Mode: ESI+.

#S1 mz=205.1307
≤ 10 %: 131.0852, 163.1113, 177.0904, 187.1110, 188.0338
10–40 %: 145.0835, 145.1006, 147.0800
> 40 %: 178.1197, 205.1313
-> Ion formula probably C10H18N2NaO+. This scan alone may not settle the call. Retention time: 213 s.
Peak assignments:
  131.0852: C10H11+ (H7N2NaO lost)
  178.1197: C9H17NNaO+ (HCN lost)
  205.1313: C10H18N2NaO+ (precursor)

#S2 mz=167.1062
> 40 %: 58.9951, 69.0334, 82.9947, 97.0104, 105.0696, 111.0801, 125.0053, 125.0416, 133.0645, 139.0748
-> Ion formula C10H15O2+; adduct and structure open. Retention time: 216 s.
Ranked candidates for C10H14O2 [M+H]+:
  Rotundifolone, CC(C)=C1CCC2(C)OC2C1=O (0.33)
  C=C(C)C1CC(=O)C2(C)OC2C1 (0.13)
  Mintlactone, CC1=C2CCC(C)CC2OC1=O (0.09)
  other (0.45)
Peak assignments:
  69.0334: C4H5O+ (C6H10O lost)
  105.0696: C8H9+ (C2H6O2 lost)
  111.0801: C7H11O+ (C3H4O lost)
  133.0645: C9H9O+ (CH6O lost)
  139.0748: C8H11O2+ (C2H4 lost)

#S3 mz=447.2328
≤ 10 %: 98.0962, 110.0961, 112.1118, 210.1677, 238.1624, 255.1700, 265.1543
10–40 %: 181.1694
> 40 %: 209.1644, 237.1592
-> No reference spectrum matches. Formula candidates: C20H35N2O9+ (89% of fragment height). If C20H35N2O9+: fragments: 265.1543 C14H21N2O3+, 237.1592 C13H21N2O2+, 209.1644 C12H21N2O+, 181.1694 C11H21N2+, 112.1118 C7H14N+, 110.0961 C7H12N+, 98.0962 C6H12N+. Retention time: 217 s.

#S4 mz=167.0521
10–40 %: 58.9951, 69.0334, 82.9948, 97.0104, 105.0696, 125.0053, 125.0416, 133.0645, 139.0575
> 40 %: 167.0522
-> Ion formula probably C9H11OS+. Retention time: 217 s.
Peak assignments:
  58.9951: C2H3S+
  69.0334: C4H5O+ (C5H6S lost)
  82.9948: C4H3S+ (C5H8O lost)
  97.0104: C5H5S+ (C4H6O lost)
  105.0696: C8H9+ (CH2OS lost)
  125.0053: C6H5OS+ (C3H6 lost)
  125.0416: C7H9S+ (C2H2O lost)
  133.0645: C9H9O+ (H2S lost)
  139.0575: C8H11S+ (CO lost)
  167.0522: C9H11OS+ (precursor)

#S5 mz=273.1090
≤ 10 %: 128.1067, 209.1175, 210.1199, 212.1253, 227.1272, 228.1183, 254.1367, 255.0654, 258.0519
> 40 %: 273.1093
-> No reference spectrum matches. Formula: undetermined. Fragments with one fitting formula: 128.1067 C7H14NO+. Retention time: 218 s.

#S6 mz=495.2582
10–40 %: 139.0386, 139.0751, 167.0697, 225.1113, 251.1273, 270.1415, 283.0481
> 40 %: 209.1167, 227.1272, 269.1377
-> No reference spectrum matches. Formula: undetermined. Fragments with one fitting formula: 139.0751 C8H11O2+, 139.0386 C7H7O3+. Retention time: 218 s.

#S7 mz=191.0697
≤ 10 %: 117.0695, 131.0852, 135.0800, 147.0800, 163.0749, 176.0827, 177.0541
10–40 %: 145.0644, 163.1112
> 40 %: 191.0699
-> Ion formula C11H11O3+; adduct and structure open. Retention time: 219 s.
Peak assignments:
  117.0695: C9H9+ (C2H2O3 lost)
  135.0800: C9H11O+ (C2O2 lost)
  145.0644: C10H9O+ (CH2O2 lost)
  147.0800: C10H11O+ (CO2 lost)
  163.0749: C10H11O2+ (CO lost)
  177.0541: C10H9O3+ (CH2 lost)
  191.0699: C11H11O3+ (precursor)

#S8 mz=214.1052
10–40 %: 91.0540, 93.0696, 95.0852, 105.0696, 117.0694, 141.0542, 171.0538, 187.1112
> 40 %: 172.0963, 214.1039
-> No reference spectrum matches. Formula: undetermined. Fragments with one fitting formula: 172.0963 C8H14NO3+, 141.0542 C7H9O3+, 105.0696 C8H9+, 95.0852 C7H11+, 93.0696 C7H9+, 91.0540 C7H7+. Possible markers: 91.0540 (benzyl or tropylium). Retention time: 220 s.

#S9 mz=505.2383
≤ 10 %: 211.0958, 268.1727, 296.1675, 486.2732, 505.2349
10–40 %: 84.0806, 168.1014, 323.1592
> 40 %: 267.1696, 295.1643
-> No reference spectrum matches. Formula candidates: C23H41N2O6S2+ (96% of fragment height). If right, neutral C23H40N2O6S2, [M+H]+. If C23H41N2O6S2+: peaks explained: 295.1643 C15H23N2O4+, 267.1696 C14H23N2O3+, 211.0958 C11H15O4+, 168.1014 C9H14NO2+, 84.0806 C5H10N+. Retention time: 221 s.

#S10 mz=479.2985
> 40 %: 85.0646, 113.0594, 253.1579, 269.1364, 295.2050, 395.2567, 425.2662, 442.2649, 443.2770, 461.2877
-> C27H43O7+; most likely C27H42O7 as [M+H]+. No structure assigned. Class: Steroids and steroid derivatives. Retention time: 222 s.
Peak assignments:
  85.0646: C5H9O+
  113.0594: C6H9O2+
  253.1579: C18H21O+
  395.2567: C26H35O3+ (CH8O4 lost)
  425.2662: C27H37O4+ (3 H2O lost)
  443.2770: C27H39O5+ (2 H2O lost)
  461.2877: C27H41O6+ (H2O lost)

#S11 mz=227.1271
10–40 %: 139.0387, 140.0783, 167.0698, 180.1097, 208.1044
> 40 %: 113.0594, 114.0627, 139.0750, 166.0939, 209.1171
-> C12H19O4+; most likely C12H18O4 as [M+H]+. No structure assigned. Retention time: 223 s.
Ranked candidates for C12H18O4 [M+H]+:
  Pyrenocine Q, CCCCC(O)c1cc(OC)c(C)c(=O)o1 (0.21)
  Scopupyrone, COc1cc(C(C)CC(C)O)oc(=O)c1C (0.13)
  other (0.66)
Peak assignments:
  113.0594: C6H9O2+
  139.0387: C7H7O3+ (C5H12O lost)
  139.0750: C8H11O2+ (C4H8O2 lost)
  167.0698: C9H11O3+ (C3H8O lost)
  209.1171: C12H17O3+ (H2O lost)

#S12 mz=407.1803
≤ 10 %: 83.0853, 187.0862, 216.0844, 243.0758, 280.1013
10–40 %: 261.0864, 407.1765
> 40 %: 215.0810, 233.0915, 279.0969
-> Ion formula probably C20H27N2O7+. Retention time: 223 s.
Peak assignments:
  83.0853: C6H11+
  187.0862: C11H11N2O+
  215.0810: C12H11N2O2+
  233.0915: C12H13N2O3+
  243.0758: C13H11N2O3+
  261.0864: C13H13N2O4+
  279.0969: C13H15N2O5+
  407.1765: C20H27N2O7+ (precursor)

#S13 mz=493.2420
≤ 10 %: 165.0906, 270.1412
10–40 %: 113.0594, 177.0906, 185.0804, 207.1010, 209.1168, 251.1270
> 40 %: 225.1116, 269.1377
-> Ion formula probably C26H37O9+. Retention time: 223 s.
Peak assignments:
  113.0594: C6H9O2+
  165.0906: C10H13O2+
  177.0906: C11H13O2+
  185.0804: C9H13O4+
  207.1010: C12H15O3+
  209.1168: C12H17O3+
  225.1116: C12H17O4+
  251.1270: C14H19O4+
  269.1377: C14H21O5+

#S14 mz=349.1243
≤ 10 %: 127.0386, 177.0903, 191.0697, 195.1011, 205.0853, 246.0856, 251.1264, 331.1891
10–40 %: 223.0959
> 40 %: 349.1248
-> Ion formula probably C16H22NaO7+. Retention time: 225 s.
Peak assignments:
  127.0386: C6H7O3+
  177.0903: C11H13O2+
  191.0697: C11H11O3+
  195.1011: C11H15O3+
  205.0853: C12H13O3+
  223.0959: C12H15O4+
  246.0856: C12H15NaO4+•
  251.1264: C14H19O4+ (C2H3NaO3 lost)
  349.1248: C16H22NaO7+ (precursor)

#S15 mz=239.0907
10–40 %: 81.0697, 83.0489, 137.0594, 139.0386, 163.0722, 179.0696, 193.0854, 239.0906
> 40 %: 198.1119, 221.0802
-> Ion formula C12H15O5+; adduct and structure open. Retention time: 226 s.
Peak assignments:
  81.0697: C6H9+
  83.0489: C5H7O+
  137.0594: C8H9O2+
  139.0386: C7H7O3+
  179.0696: C10H11O3+ (C2H4O2 lost)
  193.0854: C11H13O3+ (CH2O2 lost)
  221.0802: C12H13O4+ (H2O lost)
  239.0906: C12H15O5+ (precursor)

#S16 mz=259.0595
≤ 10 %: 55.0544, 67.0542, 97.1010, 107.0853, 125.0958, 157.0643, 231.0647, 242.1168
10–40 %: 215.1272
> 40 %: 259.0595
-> Ion formula probably C14H11O5+. Retention time: 228 s.

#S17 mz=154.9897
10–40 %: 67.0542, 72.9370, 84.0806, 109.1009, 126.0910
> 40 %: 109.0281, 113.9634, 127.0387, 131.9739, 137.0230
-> Probably not a sample metabolite as such: iron adduct ion, FeC4H7N2O+. Retention time: 228 s.

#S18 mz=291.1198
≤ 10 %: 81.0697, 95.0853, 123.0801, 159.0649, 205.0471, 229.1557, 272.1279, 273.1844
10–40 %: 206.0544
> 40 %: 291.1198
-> Ion formula probably C14H20NaO5+. Retention time: 228 s.
Ranked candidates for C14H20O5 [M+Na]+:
  CCCCCc1oc(CCC(=O)O)c(C(=O)O)c1C (0.10)
  other (0.90)
Peak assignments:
  81.0697: C6H9+
  95.0853: C7H11+
  123.0801: C8H11O+
  159.0649: C7H11O4+
  205.0471: C9H10NaO4+ (C5H10O lost)
  206.0544: C9H11NaO4+•
  291.1198: C14H20NaO5+ (precursor)

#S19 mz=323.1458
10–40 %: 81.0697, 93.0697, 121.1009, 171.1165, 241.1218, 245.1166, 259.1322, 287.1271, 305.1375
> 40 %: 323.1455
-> Ion formula probably C15H24NaO6+. Retention time: 229 s.
Peak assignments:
  81.0697: C6H9+
  93.0697: C7H9+
  171.1165: C13H15+
  245.1166: C15H17O3+ (H7NaO3 lost)
  323.1455: C15H24NaO6+ (precursor)

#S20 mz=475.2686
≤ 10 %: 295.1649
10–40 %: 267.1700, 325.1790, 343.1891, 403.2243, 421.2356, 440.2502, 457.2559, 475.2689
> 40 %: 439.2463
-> Ion formula probably C27H39O7+. Retention time: 230 s.
Peak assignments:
  325.1790: C21H25O3+
  343.1891: C21H27O4+
  403.2243: C27H31O3+ (H8O4 lost)
  421.2356: C27H33O4+ (3 H2O lost)
  439.2463: C27H35O5+ (2 H2O lost)
  457.2559: C27H37O6+ (H2O lost)
  475.2689: C27H39O7+ (precursor)

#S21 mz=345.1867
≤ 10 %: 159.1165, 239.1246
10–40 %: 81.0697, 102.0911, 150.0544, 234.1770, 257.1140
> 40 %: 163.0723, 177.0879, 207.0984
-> Ion formula probably C15H30NaO7+. This ion alone may not settle the call. Retention time: 231 s.
Peak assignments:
  81.0697: C6H9+
  159.1165: C12H15+
  239.1246: C11H20NaO4+

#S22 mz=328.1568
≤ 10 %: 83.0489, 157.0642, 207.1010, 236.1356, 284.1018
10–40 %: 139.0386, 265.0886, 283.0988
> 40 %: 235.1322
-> Ion formula probably C16H26NO4S+. This scan alone may not settle the call. Retention time: 232 s.
Peak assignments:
  139.0386: C7H7O3+
  207.1010: C12H15O3+
  235.1322: C14H19O3+ (C2H7NOS lost)
  265.0886: C14H17O3S+ (C2H9NO lost)
  283.0988: C14H19O4S+ (C2H7N lost)

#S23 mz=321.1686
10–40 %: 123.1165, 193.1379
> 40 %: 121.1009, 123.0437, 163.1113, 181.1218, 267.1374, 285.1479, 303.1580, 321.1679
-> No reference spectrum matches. Formula: undetermined. Mass differences fit H2O to 303.1580, 2 H2O to 285.1479, 3 H2O to 267.1374. Fragments with one fitting formula: 163.1113 C11H15O+, 123.1165 C9H15+, 123.0437 C7H7O2+. Retention time: 233 s.

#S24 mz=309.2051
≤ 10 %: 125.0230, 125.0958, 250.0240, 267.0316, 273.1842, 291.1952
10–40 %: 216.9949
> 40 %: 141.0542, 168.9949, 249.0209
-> Ion formula probably C18H29O4+. Much of the strong signal is not assigned to this ion. Retention time: 236 s.

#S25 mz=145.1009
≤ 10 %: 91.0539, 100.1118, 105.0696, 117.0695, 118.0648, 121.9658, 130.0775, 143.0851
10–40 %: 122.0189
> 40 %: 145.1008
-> Ion formula C11H13+; adduct and structure open. Retention time: 237 s.

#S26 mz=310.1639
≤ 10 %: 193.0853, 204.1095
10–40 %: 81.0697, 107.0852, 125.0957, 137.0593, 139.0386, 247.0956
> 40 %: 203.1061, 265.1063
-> C16H24NO5+; most likely C16H20O5 as [M+NH4]+. No structure assigned. Retention time: 238 s.
Peak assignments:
  81.0697: C6H9+
  107.0852: C8H11+
  125.0957: C8H13O+
  137.0593: C8H9O2+
  139.0386: C7H7O3+
  193.0853: C11H13O3+
  203.1061: C13H15O2+
  247.0956: C14H15O4+ (C2H9NO lost)
  265.1063: C14H17O5+ (C2H7N lost)

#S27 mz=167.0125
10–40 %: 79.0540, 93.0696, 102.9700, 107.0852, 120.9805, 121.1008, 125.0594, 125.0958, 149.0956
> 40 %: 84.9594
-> Probably not a sample metabolite as such: calcium adduct ion, CaC5H7N2O2+. This scan alone may not settle the call. Retention time: 238 s.

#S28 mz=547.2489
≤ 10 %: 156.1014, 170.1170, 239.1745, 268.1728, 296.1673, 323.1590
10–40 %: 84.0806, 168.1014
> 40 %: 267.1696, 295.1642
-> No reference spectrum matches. Formula: undetermined. Fragments with one fitting formula: 170.1170 C9H16NO2+, 84.0806 C5H10N+. Retention time: 238 s.

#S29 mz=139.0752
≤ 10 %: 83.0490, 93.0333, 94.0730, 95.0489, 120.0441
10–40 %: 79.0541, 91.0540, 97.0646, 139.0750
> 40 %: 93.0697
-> Ion formula C8H11O2+; adduct and structure open. This scan alone may not settle the call. Retention time: 239 s.
Peak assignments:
  79.0541: C6H7+ (C2H4O2 lost)
  83.0490: C5H7O+ (C3H4O lost)
  91.0540: C7H7+ (CH4O2 lost)
  93.0333: C6H5O+ (C2H6O lost)
  93.0697: C7H9+ (CH2O2 lost)
  95.0489: C6H7O+ (C2H4O lost)
  97.0646: C6H9O+ (C2H2O lost)
  139.0750: C8H11O2+ (precursor)

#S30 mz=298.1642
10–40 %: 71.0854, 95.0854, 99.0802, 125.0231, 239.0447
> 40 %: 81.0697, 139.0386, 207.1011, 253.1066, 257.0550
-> Ion formula probably C15H24NO5+. Retention time: 240 s.
Peak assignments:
  71.0854: C5H11+
  81.0697: C6H9+
  95.0854: C7H11+
  99.0802: C6H11O+
  125.0231: C6H5O3+
  139.0386: C7H7O3+
  207.1011: C12H15O3+ (C3H9NO2 lost)
  253.1066: C13H17O5+ (C2H7N lost)

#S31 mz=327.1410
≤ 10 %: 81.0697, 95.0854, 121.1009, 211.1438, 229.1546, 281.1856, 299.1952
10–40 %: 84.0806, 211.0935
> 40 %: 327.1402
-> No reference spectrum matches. Formula: undetermined. Fragments with one fitting formula: 95.0854 C7H11+, 84.0806 C5H10N+, 81.0697 C6H9+. Possible markers: 84.0806 (lysine or pipecolate immonium). Retention time: 241 s.

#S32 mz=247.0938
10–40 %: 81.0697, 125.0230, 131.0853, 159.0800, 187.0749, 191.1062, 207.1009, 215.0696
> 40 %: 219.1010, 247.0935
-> Ion formula probably C12H16NaO4+. This ion alone may not settle the call. Retention time: 242 s.
Peak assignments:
  81.0697: C6H9+
  125.0230: C6H5O3+
  131.0853: C10H11+
  159.0800: C11H11O+ (CH5NaO3 lost)
  187.0749: C12H11O2+ (H5NaO2 lost)
  207.1009: C12H15O3+ (HNaO lost)
  247.0935: C12H16NaO4+ (precursor)

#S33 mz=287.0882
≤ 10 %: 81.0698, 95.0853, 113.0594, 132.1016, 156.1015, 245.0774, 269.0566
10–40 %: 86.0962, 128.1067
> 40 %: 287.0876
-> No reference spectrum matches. Formula: undetermined. Mass differences fit C2H2O to 245.0774. Fragments with one fitting formula: 156.1015 C8H14NO2+, 132.1016 C6H14NO2+, 128.1067 C7H14NO+, 113.0594 C6H9O2+, 95.0853 C7H11+, 86.0962 C5H12N+, 81.0698 C6H9+. Possible markers: 86.0962 (leucine or isoleucine immonium). Retention time: 243 s.

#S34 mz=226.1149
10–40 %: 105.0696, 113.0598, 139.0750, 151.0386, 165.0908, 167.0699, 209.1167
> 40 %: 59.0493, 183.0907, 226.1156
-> Ion formula probably C12H17O4+. The selected precursor is its M+1 isotope peak. Retention time: 244 s.

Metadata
Organism or sample type: Alternaria
MS platform: Q Exactive
Preparation in this study: 3 weeks solid Cheerios culture, ethyl acetate extraction, resuspended in 9:1 methanol-water with sulfadimethoxine; Vanquish C18 (Kinetex) reverse phase, Q Exactive Plus, positive ESI.
Method: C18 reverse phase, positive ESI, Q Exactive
Material: fungal culture extract
Time: 3 weeks
Extract: ethyl acetate
Title: Chemical and Genetic Fungal Diversity
Tags: LCMS, ALTERNARIA
Repository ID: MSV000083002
